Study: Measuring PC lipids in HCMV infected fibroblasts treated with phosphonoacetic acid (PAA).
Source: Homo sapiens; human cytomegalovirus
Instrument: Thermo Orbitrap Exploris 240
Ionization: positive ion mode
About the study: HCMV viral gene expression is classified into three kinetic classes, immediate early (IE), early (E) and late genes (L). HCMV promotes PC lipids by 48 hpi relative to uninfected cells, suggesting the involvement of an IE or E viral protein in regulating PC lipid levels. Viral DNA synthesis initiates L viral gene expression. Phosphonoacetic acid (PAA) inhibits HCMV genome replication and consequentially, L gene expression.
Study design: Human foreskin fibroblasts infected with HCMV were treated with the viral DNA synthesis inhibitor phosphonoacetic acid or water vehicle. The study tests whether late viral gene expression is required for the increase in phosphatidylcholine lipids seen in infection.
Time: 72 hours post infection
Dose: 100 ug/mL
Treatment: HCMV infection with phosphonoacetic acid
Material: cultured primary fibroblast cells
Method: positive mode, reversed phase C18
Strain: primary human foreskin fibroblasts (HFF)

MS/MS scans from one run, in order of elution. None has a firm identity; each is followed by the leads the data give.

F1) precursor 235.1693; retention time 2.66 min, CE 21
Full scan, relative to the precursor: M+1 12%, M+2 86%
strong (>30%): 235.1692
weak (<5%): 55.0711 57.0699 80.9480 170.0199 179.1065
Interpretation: Ion C15H23O2+, likely [M+H]+ of C15H22O2; structure open.

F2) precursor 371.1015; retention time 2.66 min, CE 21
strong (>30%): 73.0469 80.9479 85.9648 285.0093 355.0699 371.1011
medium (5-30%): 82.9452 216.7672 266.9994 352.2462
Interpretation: Likely siloxane background ion. This scan alone may not settle the call. Confidence 0.93.

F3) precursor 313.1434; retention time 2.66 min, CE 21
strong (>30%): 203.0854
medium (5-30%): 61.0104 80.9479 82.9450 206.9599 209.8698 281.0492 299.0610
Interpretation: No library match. Candidate ion formulas, none certain: C19H21O4+ (28% of fragment height).

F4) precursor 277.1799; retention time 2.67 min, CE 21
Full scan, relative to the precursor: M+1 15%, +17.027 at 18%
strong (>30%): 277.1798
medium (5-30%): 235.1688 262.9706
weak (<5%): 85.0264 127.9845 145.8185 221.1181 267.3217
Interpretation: Tentative composition C17H25O3+. This scan alone may not settle the call.

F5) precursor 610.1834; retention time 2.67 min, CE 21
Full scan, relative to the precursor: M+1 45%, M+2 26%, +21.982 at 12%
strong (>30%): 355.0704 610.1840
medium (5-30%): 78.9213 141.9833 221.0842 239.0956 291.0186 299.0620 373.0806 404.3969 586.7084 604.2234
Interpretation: Likely siloxane background ion. This scan alone may not settle the call. Confidence 0.93.

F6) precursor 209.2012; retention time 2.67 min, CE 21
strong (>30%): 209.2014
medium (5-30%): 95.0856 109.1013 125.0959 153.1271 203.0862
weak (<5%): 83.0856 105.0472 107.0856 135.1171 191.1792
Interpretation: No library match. No confident formula. The spectrum may be mixed.

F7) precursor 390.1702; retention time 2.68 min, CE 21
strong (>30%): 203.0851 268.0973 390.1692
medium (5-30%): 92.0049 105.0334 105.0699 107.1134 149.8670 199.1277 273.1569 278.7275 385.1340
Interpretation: Tentative composition C24H24NO4+. This scan alone may not settle the call. Confidence 0.74.
Candidates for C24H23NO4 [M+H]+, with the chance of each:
CCN(CCc1ccccc1)c1ccc(C(=O)c2ccccc2C(=O)O)c(O)c1 (23%)
other (77%)
Fragment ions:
390.1692 C24H24NO4+ (precursor)
268.0973 C16H14NO3+ loss of C8H10O
203.0851 C16H11+ loss of C8H13NO4
105.0699 C8H9+
105.0334 C7H5O+

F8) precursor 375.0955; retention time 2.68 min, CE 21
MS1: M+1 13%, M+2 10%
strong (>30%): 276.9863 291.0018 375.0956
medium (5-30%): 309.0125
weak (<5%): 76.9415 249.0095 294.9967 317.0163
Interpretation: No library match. Candidate ion formulas, none certain: C20H24BrO2+ (63% of fragment height).

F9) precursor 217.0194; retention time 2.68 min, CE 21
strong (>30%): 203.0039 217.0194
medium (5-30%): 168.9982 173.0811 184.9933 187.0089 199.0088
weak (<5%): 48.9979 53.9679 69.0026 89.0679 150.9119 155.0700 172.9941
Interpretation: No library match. Candidate ion formulas, none certain: C8H10ClN2OS+ (55% of fragment height); C7H10N2O2PS+ (63% of fragment height); C5H13O5S2+ (63% of fragment height). If right, neutral C8H9ClN2OS, [M+H]+. Under C8H10ClN2OS+: fragment formulas: 203.0039 C7H8ClN2OS+, 199.0088 C8H8ClN2S+, 187.0089 C7H8ClN2S+, 184.9933 C7H6ClN2S+, 172.9941 C6H6ClN2S+. Mass differences fit H2O to 199.0088, CH2O to 187.0089, CH4O to 184.9933.

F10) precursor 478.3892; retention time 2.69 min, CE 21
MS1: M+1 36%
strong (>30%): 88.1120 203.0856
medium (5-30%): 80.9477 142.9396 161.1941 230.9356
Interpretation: Tentative composition C29H52NO4+.

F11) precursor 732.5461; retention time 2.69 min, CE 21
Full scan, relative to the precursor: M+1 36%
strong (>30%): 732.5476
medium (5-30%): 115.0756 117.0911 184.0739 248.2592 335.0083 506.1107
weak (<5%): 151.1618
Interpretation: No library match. No confident formula.

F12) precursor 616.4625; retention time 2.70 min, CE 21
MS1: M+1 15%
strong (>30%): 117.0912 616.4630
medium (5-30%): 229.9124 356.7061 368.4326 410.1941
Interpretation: Composition C30H66NO11+; not identified further. This scan alone may not settle the call.

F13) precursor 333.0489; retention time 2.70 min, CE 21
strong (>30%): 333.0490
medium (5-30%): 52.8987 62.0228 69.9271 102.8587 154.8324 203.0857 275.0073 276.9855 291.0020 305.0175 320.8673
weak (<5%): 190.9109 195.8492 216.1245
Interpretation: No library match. Candidate ion formulas, none certain: C17H18BrO2+ (47% of fragment height). Mass differences fit C2H4 to 305.0175, C3H6 to 291.0020, C4H8 to 276.9855.

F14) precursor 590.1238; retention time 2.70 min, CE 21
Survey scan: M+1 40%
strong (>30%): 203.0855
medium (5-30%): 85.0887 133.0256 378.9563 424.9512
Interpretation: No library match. No confident formula.

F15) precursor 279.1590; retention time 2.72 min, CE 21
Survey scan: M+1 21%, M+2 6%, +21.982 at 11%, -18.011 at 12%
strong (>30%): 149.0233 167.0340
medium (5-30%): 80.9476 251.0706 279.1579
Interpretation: [M+H]+ of C16H22O4; best candidate, uncertain: MEHP, CCCCC(CC)COC(=O)c1ccccc1C(=O)O. Likely class: Benzene and substituted derivatives. Confidence 0.66.
Candidates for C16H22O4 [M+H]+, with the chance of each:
MEHP, CCCCC(CC)COC(=O)c1ccccc1C(=O)O (66%)
Octyl hydrogen phthalate, CCCCCCCCOC(=O)c1ccccc1C(=O)O (4%)
other (30%)
Fragment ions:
279.1579 C16H23O4+ (precursor)
167.0340 C8H7O4+ loss of C8H16
149.0233 C8H5O3+ loss of C8H18O

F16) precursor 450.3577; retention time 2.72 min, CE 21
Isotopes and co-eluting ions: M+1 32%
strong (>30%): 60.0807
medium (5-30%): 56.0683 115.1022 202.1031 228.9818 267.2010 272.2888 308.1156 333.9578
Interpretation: Tentative composition C27H48NO4+. Much of the strong signal is not assigned to this ion.

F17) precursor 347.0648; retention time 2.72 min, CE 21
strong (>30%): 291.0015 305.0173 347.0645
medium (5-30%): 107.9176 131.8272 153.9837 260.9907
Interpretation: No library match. Candidate ion formulas, none certain: C18H20BrO2+ (72% of fragment height). Mass differences fit C3H6 to 305.0173, C4H8 to 291.0015.

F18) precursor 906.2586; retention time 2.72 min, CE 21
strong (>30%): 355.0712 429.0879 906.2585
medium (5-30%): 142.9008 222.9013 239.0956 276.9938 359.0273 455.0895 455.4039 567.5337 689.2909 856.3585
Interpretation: Likely siloxane background ion. This scan alone may not settle the call. Confidence 0.93.

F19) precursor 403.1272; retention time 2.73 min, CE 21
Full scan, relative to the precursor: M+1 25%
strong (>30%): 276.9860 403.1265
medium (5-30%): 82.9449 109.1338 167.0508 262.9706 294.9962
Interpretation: Likely metal adduct ion. Confidence 0.58.
